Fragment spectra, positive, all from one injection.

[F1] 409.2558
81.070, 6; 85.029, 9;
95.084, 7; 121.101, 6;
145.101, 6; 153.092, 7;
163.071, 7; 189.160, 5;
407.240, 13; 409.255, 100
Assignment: Tentative composition C23H37O6+. This scan alone may not settle the call. Observed at 338 s.

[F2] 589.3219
125.096, 36 "C8H13O+"; 157.086, 19 "C8H13O3+";
171.100, 27 "C9H15O3+"; 189.112, 50 "C9H17O4+";
213.112, 38 "C11H17O4+"; 227.127, 100 "C12H19O4+";
383.206, 41 "C20H31O7+"; 397.223, 22;
401.216, 56 "C20H33O8+"; 415.229, 22
Assignment: Tentative composition C29H49O12+. Observed at 340 s.

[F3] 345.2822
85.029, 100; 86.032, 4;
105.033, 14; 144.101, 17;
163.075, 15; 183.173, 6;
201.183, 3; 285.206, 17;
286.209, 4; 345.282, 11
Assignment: Tentative composition C19H38NO4+. The selected precursor is its M+1 isotope peak. Observed at 342 s.

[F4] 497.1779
129.053, 8 "C4H10NaO3+"; 233.077, 17 "C11H14NaO4+";
261.109, 3 "C13H18NaO4+"; 277.068, 17 "C12H14NaO6+";
278.074, 2; 375.141, 5;
381.093, 15 "C19H18NaO7+"; 382.092, 3;
495.292, 3; 497.177, 100 "C25H30NaO9+ (precursor)"
Assignment: C25H30NaO9+; most likely C25H30O9 as [M+Na]+. No structure assigned. Class: Benzene and substituted derivatives. Observed at 343 s.

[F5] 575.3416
125.096, 69 "C8H13O+"; 171.101, 36 "C9H15O3+";
189.111, 81 "C9H17O4+"; 227.127, 100 "C12H19O4+";
245.137, 38 "C12H21O5+"; 261.108, 35;
337.103, 58; 369.227, 38 "C20H33O6+";
387.237, 52 "C20H35O7+"; 415.233, 25 "C21H35O8+"
Assignment: Tentative composition C29H51O11+. Observed at 344 s.

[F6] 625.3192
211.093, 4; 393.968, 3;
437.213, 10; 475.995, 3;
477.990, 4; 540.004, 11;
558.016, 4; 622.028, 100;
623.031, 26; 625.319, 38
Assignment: Tentative composition C30H50NaO12+. This scan alone may not settle the call. Some main peaks are unassigned, so the spectrum may be mixed. Observed at 351 s.

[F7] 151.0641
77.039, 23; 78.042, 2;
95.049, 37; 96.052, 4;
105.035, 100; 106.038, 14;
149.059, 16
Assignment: By mass alone: 95.049 C6H7O+, 77.039 C6H5+. No confident formula. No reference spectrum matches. Observed at 364 s.

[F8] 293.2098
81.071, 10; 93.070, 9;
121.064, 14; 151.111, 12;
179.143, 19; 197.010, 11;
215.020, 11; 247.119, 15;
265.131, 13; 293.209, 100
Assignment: Tentative composition C18H29O3+. This scan alone may not settle the call. Observed at 366 s.

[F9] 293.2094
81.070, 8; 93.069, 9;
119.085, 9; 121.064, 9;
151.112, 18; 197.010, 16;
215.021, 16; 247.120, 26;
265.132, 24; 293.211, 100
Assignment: The ion is C18H29O3+. This scan alone may not settle the call. Observed at 368 s.

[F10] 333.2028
105.033, 26 "C7H5O+"; 106.038, 2;
149.059, 100 "C9H9O2+"; 150.062, 11;
151.066, 1; 197.011, 1;
215.023, 3; 333.203, 2 "C18H30NaO4+ (precursor)"
Assignment: C18H30NaO4+; most likely C18H30O4 as [M+Na]+. No structure assigned. This ion alone may not settle the call. Observed at 369 s.

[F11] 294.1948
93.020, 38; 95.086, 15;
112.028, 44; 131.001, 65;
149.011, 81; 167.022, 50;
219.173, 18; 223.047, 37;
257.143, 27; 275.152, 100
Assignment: No confident formula. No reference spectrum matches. Observed at 383 s.

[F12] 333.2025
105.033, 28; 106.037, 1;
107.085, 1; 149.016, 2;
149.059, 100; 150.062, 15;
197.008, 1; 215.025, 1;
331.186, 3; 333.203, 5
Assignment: Candidate ion formulas, none certain: C18H30NaO4+, score 0.25. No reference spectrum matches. Observed at 384 s.

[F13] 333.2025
105.033, 27 "C7H5O+"; 106.035, 2;
119.086, 2; 135.117, 1;
149.059, 100 "C9H9O2+"; 150.063, 12;
275.150, 3; 293.165, 2;
331.187, 12; 333.204, 8 "C18H30NaO4+ (precursor)"
Assignment: C18H30NaO4+; most likely C18H30O4 as [M+Na]+. No structure assigned. This ion alone may not settle the call. Observed at 387 s.

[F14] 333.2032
105.033, 23 "C7H5O+"; 106.036, 2;
149.059, 100 "C9H9O2+"; 150.062, 13;
151.068, 2; 215.024, 4;
333.203, 2 "C18H30NaO4+ (precursor)"
Assignment: Tentative composition C18H30NaO4+. This ion alone may not settle the call. Observed at 398 s.

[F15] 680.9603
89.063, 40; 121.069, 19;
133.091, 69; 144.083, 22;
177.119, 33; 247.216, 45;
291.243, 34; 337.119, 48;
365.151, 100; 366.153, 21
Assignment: No confident formula. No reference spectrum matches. Observed at 420 s.

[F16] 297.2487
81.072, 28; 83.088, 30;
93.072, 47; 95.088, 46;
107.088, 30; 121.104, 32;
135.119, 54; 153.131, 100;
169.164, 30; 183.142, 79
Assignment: No confident formula. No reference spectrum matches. Observed at 428 s.

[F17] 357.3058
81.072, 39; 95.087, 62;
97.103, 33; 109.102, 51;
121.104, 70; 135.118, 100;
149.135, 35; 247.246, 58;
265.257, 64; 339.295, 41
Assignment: Neutral losses: H2O to 339.295. No confident formula. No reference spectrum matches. Observed at 488 s.

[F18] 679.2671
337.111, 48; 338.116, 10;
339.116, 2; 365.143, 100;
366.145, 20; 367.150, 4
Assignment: Candidate ion formulas, none certain: C25H48N2O17P+, score 0.10. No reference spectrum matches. Observed at 494 s.

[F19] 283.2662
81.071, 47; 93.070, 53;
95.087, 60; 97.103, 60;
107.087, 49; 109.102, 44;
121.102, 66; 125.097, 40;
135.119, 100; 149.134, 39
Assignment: No confident formula. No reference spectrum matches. Observed at 514 s.

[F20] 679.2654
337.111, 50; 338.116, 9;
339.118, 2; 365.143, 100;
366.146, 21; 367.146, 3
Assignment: Candidate ion formulas, none certain: C27H43N4O16+, score 0.58. Top candidate: [M+H]+ of C27H42N4O16. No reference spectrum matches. Observed at 525 s.

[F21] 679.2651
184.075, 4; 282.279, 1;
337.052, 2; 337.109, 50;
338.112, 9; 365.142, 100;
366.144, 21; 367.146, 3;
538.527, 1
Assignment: Candidate ion formulas, none certain: C27H43N4O16+, score 0.44. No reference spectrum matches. Observed at 564 s.

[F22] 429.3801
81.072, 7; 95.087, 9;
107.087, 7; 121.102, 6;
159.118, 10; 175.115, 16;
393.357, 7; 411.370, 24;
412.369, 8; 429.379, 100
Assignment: Neutral losses: H2O to 411.370, 2 H2O to 393.357. No confident formula. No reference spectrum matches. Observed at 567 s.

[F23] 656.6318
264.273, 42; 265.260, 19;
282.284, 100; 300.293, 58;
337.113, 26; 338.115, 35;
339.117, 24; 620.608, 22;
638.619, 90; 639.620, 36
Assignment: Neutral losses: H2O to 638.619, 2 H2O to 620.608. No confident formula. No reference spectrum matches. Observed at 570 s.

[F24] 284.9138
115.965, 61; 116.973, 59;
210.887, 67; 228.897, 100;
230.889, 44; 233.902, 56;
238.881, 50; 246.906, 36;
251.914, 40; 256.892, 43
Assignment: Likely inorganic or metal-containing ion. Observed at 616 s.

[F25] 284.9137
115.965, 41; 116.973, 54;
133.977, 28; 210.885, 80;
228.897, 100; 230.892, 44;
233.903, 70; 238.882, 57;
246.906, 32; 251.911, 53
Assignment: Likely inorganic or metal-containing ion. Observed at 621 s.

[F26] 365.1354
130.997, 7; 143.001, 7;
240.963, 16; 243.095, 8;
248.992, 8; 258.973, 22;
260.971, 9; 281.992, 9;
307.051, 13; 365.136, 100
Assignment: Tentative composition C20H22NaO5+. This scan alone may not settle the call. Observed at 648 s.

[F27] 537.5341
281.296, 15; 282.279, 100 "C18H36NO+";
283.284, 26; 299.305, 24 "C18H39N2O+";
309.810, 7; 318.789, 9;
336.801, 14; 354.812, 9;
381.798, 20; 426.799, 21
Assignment: [M+H]+ of C34H68N2O2; a weak lead is N-[2-(hexadecanoylamino)ethyl]hexadecanamide, CCCCCCCCCCCCCCCC(=O)NCCNC(=O)CCCCCCCCCCCCCCC or something close to it. Class: Fatty Acyls. Observed at 680 s.
Possible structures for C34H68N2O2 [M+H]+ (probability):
N-[2-(hexadecanoylamino)ethyl]hexadecanamide, CCCCCCCCCCCCCCCC(=O)NCCNC(=O)CCCCCCCCCCCCCCC 66%
other 34%

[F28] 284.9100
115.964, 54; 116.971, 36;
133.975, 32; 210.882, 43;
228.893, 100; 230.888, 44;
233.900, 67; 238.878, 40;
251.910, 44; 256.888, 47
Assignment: Likely inorganic or metal-containing ion. Observed at 688 s.

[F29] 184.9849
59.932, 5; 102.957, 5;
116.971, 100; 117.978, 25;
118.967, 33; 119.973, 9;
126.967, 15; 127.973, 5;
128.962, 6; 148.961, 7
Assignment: Likely inorganic or metal-containing ion. Observed at 705 s.

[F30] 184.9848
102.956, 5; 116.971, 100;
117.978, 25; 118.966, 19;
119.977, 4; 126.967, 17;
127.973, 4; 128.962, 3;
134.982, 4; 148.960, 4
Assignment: Likely inorganic or metal-containing ion. Observed at 714 s.

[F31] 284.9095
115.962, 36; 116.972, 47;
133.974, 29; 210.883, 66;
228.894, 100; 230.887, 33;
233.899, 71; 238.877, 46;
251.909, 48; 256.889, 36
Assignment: Likely inorganic or metal-containing ion. Observed at 719 s.

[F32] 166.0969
83.061, 13; 106.062, 4;
107.061, 5; 121.076, 4 "C7H9N2+ loss of CH3NO";
123.092, 7 "C7H11N2+ loss of HNCO"; 124.087, 100 "C6H10N3+ loss of C2H2O";
125.086, 11; 147.092, 5;
148.082, 6; 149.072, 6
Assignment: C8H12N3O+; most likely C8H11N3O as [M+H]+. No structure assigned. This scan alone may not settle the call. Observed at 727 s.
Possible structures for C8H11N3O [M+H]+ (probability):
N-(2,5-dimethylpyrimidin-4-yl)acetamide, CC(=O)Nc1nc(C)ncc1C (in silico) 8%
CC(=O)Nc1cnc(C)nc1C (in silico) 4%
CC(=O)Nc1nc(C)cnc1C (in silico) 3%
other 85%

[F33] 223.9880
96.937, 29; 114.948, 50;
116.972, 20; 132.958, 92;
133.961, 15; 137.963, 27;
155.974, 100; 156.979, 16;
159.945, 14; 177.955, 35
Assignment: Likely inorganic or metal-containing ion. Observed at 729 s.

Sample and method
Organism: Homo sapiens
Acquired on: maXis
Preparation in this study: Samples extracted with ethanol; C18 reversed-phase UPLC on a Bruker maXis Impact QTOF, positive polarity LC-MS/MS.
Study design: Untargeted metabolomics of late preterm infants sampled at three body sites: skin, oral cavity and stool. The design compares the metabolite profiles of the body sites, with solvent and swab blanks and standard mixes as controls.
Material: feces
Method: C18 RP-UPLC maXis Impact positive mode
Clinical group: healthy late preterm infant
Keywords: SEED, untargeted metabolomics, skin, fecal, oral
